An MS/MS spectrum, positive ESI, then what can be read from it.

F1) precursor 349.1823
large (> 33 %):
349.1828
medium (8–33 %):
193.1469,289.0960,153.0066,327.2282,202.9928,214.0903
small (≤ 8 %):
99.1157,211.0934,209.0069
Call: Best ion formula, uncertain: C14H30NaO8+. This ion alone may not settle the call. Retention time: 138 s.
